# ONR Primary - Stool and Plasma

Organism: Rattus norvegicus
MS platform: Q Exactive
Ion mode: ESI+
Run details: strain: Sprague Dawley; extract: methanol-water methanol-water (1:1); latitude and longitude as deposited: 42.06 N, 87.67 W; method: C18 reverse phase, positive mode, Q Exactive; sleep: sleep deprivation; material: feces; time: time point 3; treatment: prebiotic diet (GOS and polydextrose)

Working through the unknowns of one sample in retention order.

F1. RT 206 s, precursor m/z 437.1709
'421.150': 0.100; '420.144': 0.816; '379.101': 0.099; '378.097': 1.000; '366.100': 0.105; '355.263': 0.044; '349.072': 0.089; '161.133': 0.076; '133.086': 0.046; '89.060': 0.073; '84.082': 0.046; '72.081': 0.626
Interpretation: Best ion formula, uncertain: C24H25N2O6+.
Peak formulas, by exact mass: m/z 72.081 C4H10N+ | m/z 84.082 C5H10N+ | m/z 161.133 C12H17+ | m/z 349.072 C20H13O6+ loss of C4H12N2 | m/z 378.097 C21H16NO6+ loss of C3H9N | m/z 420.144 C24H22NO6+ loss of NH3

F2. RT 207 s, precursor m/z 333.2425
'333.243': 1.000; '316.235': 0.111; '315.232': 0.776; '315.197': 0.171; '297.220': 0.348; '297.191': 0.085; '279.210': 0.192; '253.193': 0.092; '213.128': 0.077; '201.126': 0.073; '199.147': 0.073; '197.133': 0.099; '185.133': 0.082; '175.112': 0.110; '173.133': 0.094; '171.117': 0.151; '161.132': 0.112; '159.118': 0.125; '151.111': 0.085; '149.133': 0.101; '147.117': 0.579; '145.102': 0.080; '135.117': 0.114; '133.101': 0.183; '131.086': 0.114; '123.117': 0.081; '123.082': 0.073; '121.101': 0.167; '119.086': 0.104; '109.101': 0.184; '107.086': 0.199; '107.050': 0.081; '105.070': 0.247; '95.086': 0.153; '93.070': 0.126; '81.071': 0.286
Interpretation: Ion C21H33O3+, likely [M+H]+ of C21H32O3; structure open. Likely class: Steroids and steroid derivatives.
Peak formulas, by exact mass: m/z 81.071 C6H9+ | m/z 93.070 C7H9+ | m/z 95.086 C7H11+ | m/z 105.070 C8H9+ | m/z 107.050 C7H7O+ | m/z 107.086 C8H11+ | m/z 109.101 C8H13+ | m/z 119.086 C9H11+ | m/z 121.101 C9H13+ | m/z 123.082 C8H11O+ | m/z 123.117 C9H15+ | m/z 131.086 C10H11+ | m/z 133.101 C10H13+ | m/z 135.117 C10H15+ | m/z 145.102 C11H13+ | m/z 147.117 C11H15+ | m/z 149.133 C11H17+ | m/z 151.111 C10H15O+ | m/z 159.118 C12H15+ | m/z 161.132 C12H17+ | m/z 171.117 C13H15+ | m/z 173.133 C13H17+ | m/z 175.112 C12H15O+ | m/z 185.133 C14H17+ | m/z 279.210 C21H27+ loss of 3 H2O | m/z 315.232 C21H31O2+ loss of H2O | m/z 333.243 C21H33O3+ precursor
Ranked candidates for C21H32O3 [M+H]+: Alfaxalone, CC(=O)C1CCC2C3CCC4CC(O)CCC4(C)C3C(=O)CC12C (30%) | CC(=O)C1=CCC2C3CCC4CC(O)C(O)CC4(C)C3CCC12C (13%) | 21-Hydroxypregnenolone, CC12CCC(O)CC1=CCC1C2CCC2(C)C(C(=O)CO)CCC12 (12%) | CC(=O)C1CCC2C3CC(O)=C4CC(O)CCC4(C)C3CCC12C (8%) | not listed (37%)

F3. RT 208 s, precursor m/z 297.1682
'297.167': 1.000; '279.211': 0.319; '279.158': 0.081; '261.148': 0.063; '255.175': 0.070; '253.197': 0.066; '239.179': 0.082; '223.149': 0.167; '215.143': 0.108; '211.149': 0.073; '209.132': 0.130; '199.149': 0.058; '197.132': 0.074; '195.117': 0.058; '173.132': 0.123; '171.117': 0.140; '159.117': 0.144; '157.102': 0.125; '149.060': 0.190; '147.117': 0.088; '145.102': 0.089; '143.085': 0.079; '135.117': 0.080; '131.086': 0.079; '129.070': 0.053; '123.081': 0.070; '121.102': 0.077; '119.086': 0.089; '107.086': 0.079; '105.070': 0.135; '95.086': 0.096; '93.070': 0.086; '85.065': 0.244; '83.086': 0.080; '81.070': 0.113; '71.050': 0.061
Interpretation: Mass differences fit H2O to 279.158, 2 H2O to 261.148, C6H10O5 to 135.117. Small ions: 173.132 C13H17+, 171.117 C13H15+, 159.117 C12H15+, 157.102 C12H13+, 147.117 C11H15+, 145.102 C11H13+, 135.117 C10H15+, 131.086 C10H11+, 129.070 C10H9+, 123.081 C8H11O+, 121.102 C9H13+, 119.086 C9H11+, 107.086 C8H11+, 105.070 C8H9+, 95.086 C7H11+, 93.070 C7H9+, 81.070 C6H9+.

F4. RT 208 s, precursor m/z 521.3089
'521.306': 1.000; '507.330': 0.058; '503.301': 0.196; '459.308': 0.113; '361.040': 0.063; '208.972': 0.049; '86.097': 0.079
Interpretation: Mass differences fit H2O to 503.301. Small ions: 86.097 C5H12N+. Commonly read as 86.097 (leucine or isoleucine immonium), though other structures fit.

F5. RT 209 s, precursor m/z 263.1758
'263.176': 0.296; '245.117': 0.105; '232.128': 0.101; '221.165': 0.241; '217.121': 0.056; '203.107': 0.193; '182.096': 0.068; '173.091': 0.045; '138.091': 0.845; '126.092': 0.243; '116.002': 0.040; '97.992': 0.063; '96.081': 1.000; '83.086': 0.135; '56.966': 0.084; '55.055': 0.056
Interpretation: Best ion formula, uncertain: C15H23N2O2+.
Peak formulas, by exact mass: m/z 55.055 C4H7+ | m/z 83.086 C6H11+ | m/z 96.081 C6H10N+ | m/z 126.092 C7H12NO+ | m/z 138.091 C8H12NO+ | m/z 182.096 C13H12N+ loss of C2H11NO2 | m/z 203.107 C13H15O2+ loss of C2H8N2 | m/z 221.165 C13H21N2O+ loss of C2H2O | m/z 263.176 C15H23N2O2+ precursor

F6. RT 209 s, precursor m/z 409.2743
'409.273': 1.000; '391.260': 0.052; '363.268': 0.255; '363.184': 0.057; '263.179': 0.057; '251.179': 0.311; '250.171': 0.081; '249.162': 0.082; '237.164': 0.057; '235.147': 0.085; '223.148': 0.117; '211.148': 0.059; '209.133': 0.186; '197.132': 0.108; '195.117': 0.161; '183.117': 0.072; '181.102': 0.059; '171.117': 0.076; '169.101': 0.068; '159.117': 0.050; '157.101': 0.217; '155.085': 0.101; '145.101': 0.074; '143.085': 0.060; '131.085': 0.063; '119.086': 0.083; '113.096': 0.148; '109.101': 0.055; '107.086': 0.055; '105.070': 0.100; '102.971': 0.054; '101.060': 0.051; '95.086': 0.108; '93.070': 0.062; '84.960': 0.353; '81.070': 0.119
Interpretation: Ion formula C27H37O3+; adduct and structure open.
Peak formulas, by exact mass: m/z 81.070 C6H9+ | m/z 93.070 C7H9+ | m/z 95.086 C7H11+ | m/z 101.060 C5H9O2+ | m/z 105.070 C8H9+ | m/z 107.086 C8H11+ | m/z 109.101 C8H13+ | m/z 113.096 C7H13O+ | m/z 119.086 C9H11+ | m/z 131.085 C10H11+ | m/z 143.085 C11H11+ | m/z 145.101 C11H13+ | m/z 155.085 C12H11+ | m/z 157.101 C12H13+ | m/z 159.117 C12H15+ | m/z 169.101 C13H13+ | m/z 171.117 C13H15+ | m/z 181.102 C14H13+ | m/z 183.117 C14H15+ | m/z 195.117 C15H15+ | m/z 197.132 C15H17+ | m/z 209.133 C16H17+ | m/z 211.148 C16H19+ | m/z 223.148 C17H19+ | m/z 237.164 C18H21+ | m/z 250.171 C19H22+• | m/z 251.179 C19H23+ | m/z 263.179 C20H23+ | m/z 363.268 C26H35O+ loss of CH2O2 | m/z 409.273 C27H37O3+ precursor

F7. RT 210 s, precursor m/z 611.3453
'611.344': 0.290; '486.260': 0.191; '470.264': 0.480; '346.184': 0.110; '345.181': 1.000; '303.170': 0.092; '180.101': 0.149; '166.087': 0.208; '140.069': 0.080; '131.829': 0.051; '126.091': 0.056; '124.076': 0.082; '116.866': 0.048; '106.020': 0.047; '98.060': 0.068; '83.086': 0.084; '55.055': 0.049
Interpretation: Ion C33H47N4O7+, likely [M+H]+ of C33H46N4O7; structure open. Likely class: Tetrapyrroles and derivatives.
Peak formulas, by exact mass: m/z 55.055 C4H7+ | m/z 83.086 C6H11+ | m/z 98.060 C5H8NO+ | m/z 124.076 C7H10NO+ | m/z 126.091 C7H12NO+ | m/z 166.087 C9H12NO2+ | m/z 180.101 C10H14NO2+ | m/z 303.170 C17H23N2O3+ | m/z 345.181 C19H25N2O4+ | m/z 486.260 C26H36N3O6+ | m/z 611.344 C33H47N4O7+ precursor
Ranked candidates for C33H46N4O7 [M+H]+: CCC1C(C=C2NC(Cc3[nH]c(CC4NC(=O)C(C(C)O)=C4C)c(C)c3CCC(=O)O)=C(CCC(=O)O)C2C)NC(=O)C1C (9%) | CCC1C(CC2=NC(Cc3[nH]c(CC4NC(=O)C(CCO)=C4C)c(C)c3CCC(=O)O)C(CCC(=O)O)=C2C)NC(=O)C1C (in silico) (7%) | CCC1=C(C)C(Cc2[nH]c(Cc3[nH]c(CC4NC(=O)C(C)C4CCO)c(C)c3CCC(=O)O)c(CCC(=O)O)c2C)NC1=O (in silico) (4%) | not listed (80%)

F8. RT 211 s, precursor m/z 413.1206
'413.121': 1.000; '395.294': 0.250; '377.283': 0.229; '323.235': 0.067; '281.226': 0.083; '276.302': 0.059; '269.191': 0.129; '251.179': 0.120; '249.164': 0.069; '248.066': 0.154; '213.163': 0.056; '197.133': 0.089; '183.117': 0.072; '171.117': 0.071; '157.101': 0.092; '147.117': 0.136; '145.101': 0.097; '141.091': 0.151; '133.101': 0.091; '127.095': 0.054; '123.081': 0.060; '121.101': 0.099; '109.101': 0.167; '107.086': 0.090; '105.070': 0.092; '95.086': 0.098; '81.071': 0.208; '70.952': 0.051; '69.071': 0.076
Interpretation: Best ion formula, uncertain: C20H22NaO8+.
Peak formulas, by exact mass: m/z 69.071 C5H9+ | m/z 81.071 C6H9+ | m/z 95.086 C7H11+ | m/z 105.070 C8H9+ | m/z 107.086 C8H11+ | m/z 109.101 C8H13+ | m/z 121.101 C9H13+ | m/z 123.081 C8H11O+ | m/z 133.101 C10H13+ | m/z 141.091 C8H13O2+ | m/z 145.101 C11H13+ | m/z 147.117 C11H15+ | m/z 157.101 C12H13+ | m/z 171.117 C13H15+ | m/z 183.117 C14H15+ | m/z 197.133 C15H17+ | m/z 213.163 C16H21+ | m/z 248.066 C11H13NaO5+• | m/z 413.121 C20H22NaO8+ precursor
